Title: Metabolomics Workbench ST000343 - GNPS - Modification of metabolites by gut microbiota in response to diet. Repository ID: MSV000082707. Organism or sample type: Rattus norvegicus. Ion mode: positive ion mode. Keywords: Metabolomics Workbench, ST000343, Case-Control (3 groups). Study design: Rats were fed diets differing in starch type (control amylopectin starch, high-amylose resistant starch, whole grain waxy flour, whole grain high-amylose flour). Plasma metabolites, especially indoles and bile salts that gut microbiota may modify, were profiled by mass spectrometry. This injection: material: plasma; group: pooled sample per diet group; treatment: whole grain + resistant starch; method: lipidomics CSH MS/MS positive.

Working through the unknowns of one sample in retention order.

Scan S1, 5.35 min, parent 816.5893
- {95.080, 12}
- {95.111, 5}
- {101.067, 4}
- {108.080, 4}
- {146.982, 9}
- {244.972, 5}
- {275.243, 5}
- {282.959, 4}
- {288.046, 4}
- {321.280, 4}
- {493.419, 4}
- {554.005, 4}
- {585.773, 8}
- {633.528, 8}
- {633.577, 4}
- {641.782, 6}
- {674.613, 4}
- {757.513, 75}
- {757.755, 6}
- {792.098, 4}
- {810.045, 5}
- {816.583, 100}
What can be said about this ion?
Tentatively the lipid PC O-38:5 (C46H84NO7P, [M+Na]+). This scan alone may not settle the call. (p = 0.69).
Annotated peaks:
108.080 C7H10N+
146.982 C2H5NaO4P+
633.577 C39H78NaO4+ (loss of C7H6NO3P)
757.513 C43H75NaO7P+ (loss of C3H9N)
816.583 precursor

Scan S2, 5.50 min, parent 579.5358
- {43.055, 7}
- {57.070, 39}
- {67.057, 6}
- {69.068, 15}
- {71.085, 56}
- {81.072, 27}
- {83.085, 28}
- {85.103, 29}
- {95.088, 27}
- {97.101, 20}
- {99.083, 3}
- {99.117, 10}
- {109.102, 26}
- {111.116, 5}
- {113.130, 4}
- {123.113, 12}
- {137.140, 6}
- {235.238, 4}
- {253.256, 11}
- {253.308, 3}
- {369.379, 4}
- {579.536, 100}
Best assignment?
Ion formula probably C37H71O4+. This scan alone may not settle the call.

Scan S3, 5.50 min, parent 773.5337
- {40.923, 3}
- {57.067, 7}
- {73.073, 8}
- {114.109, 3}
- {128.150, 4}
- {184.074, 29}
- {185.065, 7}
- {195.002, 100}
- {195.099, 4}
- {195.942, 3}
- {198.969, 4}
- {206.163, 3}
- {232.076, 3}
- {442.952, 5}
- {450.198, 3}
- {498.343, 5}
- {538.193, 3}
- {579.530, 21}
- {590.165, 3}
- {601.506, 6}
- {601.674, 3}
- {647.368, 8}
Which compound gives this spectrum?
Ion formula probably C40H79NaO10P+.
Annotated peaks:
185.065 C5H13O7+
195.002 C3H9NaO6P+
579.530 C35H72NaO4+ (loss of C5H7O6P)

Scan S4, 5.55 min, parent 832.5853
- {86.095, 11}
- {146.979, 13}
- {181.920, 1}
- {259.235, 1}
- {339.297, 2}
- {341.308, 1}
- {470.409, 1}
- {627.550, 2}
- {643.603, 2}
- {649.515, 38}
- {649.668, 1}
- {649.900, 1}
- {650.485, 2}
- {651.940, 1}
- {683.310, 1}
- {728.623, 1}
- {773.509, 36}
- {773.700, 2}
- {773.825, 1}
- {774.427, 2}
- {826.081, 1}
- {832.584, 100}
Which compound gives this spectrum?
Ion formula probably C46H84NNaO8P+. This scan alone may not settle the call. (p = 0.71).
Annotated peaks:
627.550 C45H71O+
643.603 C43H79O3+ (loss of C3H5NNaO5P)
650.485 C36H70NNaO5P+ (loss of C10H14O3)
773.509 C43H75NaO8P+ (loss of C3H9N)
832.584 precursor

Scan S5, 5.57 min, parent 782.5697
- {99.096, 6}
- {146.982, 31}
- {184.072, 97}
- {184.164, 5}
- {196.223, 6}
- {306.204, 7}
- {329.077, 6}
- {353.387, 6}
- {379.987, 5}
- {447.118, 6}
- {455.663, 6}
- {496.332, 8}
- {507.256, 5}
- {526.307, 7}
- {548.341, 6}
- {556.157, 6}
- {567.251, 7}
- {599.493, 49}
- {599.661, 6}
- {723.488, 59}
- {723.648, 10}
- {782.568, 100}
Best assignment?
Ion C44H81NO8P+, likely [M+H]+ of C44H80NO8P; structure open. Class: Glycerophospholipids. (p = 0.75).
Annotated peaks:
184.072 C5H15NO4P+
329.077 C14H18O7P+
782.568 precursor

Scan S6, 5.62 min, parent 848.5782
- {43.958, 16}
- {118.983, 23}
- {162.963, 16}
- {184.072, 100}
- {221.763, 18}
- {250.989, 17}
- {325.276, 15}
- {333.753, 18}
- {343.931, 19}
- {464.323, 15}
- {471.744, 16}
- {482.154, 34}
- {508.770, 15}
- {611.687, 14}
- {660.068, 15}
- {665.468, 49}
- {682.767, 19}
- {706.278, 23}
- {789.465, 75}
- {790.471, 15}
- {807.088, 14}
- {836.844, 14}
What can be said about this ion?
Ion formula probably C48H83NO9P+. This scan alone may not settle the call.

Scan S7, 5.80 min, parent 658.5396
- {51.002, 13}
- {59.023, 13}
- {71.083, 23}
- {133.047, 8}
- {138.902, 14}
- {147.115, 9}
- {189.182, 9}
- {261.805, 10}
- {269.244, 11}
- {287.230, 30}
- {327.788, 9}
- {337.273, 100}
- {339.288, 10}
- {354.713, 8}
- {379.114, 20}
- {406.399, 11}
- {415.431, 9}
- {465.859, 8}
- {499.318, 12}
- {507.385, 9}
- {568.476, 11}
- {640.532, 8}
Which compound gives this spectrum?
Ion formula probably C41H72NO5+.

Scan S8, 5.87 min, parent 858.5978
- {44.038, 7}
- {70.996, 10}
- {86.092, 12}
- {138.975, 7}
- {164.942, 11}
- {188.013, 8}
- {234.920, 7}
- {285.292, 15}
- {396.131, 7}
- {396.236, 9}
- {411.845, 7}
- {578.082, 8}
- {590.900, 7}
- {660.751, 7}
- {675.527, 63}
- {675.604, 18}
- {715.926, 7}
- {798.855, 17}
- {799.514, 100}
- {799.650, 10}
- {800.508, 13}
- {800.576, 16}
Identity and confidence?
Ion formula probably C48H86NNaO8P+.

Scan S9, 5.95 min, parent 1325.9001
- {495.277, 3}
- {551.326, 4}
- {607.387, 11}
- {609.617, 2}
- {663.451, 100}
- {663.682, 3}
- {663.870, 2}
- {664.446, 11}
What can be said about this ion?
Ion formula probably C84H127O8P2+. Another ion of the same compound would help confirm this. Some main peaks are unassigned, so the spectrum may be mixed.

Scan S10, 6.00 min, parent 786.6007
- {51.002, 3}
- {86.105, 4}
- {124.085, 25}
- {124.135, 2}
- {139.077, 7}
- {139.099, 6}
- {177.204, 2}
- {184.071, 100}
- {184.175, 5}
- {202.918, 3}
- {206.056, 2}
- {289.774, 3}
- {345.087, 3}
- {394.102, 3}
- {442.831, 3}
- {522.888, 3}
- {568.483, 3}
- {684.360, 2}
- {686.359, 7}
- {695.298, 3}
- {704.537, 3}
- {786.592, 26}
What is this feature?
Ion formula probably C44H85NO8P+.

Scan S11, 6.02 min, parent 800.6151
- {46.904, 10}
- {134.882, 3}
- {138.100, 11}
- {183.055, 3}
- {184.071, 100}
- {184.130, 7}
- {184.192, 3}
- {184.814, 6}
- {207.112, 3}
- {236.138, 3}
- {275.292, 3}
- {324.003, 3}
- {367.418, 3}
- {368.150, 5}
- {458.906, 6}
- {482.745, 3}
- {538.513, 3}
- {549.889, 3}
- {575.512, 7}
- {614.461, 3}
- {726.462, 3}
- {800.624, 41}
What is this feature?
Ion formula probably C45H87NO8P+.

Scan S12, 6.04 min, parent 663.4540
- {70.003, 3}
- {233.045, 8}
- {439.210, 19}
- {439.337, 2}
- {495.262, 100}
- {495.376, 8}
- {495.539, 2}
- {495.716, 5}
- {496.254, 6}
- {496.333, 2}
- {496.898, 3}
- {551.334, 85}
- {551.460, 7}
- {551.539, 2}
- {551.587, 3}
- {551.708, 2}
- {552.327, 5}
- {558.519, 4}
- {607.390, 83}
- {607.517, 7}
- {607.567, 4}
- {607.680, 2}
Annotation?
Composition C42H64O4P+; not identified further. This scan alone may not settle the call.

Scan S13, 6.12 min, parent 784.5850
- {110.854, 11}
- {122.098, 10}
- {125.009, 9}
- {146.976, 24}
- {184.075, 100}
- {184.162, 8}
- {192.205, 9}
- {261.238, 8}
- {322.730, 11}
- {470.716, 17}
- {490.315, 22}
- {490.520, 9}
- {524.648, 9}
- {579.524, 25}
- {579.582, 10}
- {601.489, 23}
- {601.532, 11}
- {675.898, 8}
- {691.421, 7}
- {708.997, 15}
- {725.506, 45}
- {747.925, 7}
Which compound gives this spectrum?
Ion C44H83NO8P+, likely [M+H]+ of C44H82NO8P; structure open.

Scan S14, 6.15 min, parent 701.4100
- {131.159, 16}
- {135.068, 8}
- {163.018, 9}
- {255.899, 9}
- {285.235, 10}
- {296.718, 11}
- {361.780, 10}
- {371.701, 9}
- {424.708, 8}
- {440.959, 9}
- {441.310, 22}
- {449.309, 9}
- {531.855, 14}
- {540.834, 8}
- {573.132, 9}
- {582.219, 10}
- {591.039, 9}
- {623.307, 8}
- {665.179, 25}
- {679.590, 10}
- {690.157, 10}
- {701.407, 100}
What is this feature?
Ion formula probably C42H63KO4P+. Another ion of the same compound would help confirm this.

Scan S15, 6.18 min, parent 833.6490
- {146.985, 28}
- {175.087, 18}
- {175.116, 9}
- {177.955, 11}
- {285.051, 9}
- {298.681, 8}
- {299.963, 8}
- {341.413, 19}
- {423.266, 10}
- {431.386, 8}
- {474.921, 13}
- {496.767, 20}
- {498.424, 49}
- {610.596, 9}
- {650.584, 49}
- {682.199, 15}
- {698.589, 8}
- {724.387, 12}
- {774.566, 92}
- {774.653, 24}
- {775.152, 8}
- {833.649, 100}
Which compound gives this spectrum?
Ion formula probably C47H91N2NaO6P+. This scan alone may not settle the call.

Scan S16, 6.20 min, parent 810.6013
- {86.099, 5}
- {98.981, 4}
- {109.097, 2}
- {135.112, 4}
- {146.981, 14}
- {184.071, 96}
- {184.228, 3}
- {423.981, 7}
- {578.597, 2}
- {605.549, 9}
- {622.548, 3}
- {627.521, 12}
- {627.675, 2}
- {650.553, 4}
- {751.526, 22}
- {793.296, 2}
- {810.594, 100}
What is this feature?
Ion C46H85NO8P+, likely [M+H]+ of C46H84NO8P; structure open. Class: Glycerophospholipids. This scan alone may not settle the call. (p = 0.89).
Annotated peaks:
184.071 C9H12O4+•
605.549 C39H73O4+
627.521 C40H69NO4+•
751.526 C43H76O8P+ (loss of C3H9N)
810.594 precursor

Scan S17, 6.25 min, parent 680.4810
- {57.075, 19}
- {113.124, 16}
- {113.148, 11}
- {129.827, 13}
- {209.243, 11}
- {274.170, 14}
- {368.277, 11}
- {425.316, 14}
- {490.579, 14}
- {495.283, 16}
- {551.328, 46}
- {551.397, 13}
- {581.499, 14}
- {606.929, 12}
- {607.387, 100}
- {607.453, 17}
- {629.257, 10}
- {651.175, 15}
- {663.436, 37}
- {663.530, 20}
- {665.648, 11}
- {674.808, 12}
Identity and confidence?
Ion formula probably C42H67NO4P+. This scan alone may not settle the call.

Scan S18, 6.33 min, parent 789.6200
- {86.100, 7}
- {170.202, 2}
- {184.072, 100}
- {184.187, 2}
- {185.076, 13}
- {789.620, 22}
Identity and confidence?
Tentatively the lipid PC 36:1 (C44H86NO8P, [M+H]+). The selected precursor is its M+1 isotope peak. (p = 0.67)

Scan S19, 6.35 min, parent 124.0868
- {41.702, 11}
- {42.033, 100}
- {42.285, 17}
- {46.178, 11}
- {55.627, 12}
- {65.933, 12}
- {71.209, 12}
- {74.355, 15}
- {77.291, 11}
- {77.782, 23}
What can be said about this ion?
Composition C6H10N3+; not identified further. This scan alone may not settle the call.

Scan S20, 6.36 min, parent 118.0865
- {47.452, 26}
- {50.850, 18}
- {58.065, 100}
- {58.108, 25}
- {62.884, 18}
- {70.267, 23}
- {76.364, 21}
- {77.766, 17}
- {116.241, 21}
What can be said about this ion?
Composition C5H12NO2+; not identified further. This scan alone may not settle the call. Some main peaks are unassigned, so the spectrum may be mixed.

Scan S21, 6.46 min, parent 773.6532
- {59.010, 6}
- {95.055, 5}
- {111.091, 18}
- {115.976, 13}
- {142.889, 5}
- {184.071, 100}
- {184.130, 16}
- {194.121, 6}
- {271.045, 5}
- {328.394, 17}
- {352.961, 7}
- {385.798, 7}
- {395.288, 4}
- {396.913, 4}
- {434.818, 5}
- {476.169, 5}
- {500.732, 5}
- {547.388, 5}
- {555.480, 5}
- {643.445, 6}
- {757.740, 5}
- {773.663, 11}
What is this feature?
Ion formula probably C44H90N2O6P+.

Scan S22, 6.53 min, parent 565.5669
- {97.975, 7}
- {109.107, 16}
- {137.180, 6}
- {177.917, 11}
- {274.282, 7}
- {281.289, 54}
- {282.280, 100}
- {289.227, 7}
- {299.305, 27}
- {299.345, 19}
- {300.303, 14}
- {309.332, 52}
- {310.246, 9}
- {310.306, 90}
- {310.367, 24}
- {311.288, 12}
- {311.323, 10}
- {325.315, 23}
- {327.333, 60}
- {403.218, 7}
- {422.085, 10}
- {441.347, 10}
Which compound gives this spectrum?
Composition C36H73N2O2+; not identified further. Some main peaks are unassigned, so the spectrum may be mixed.
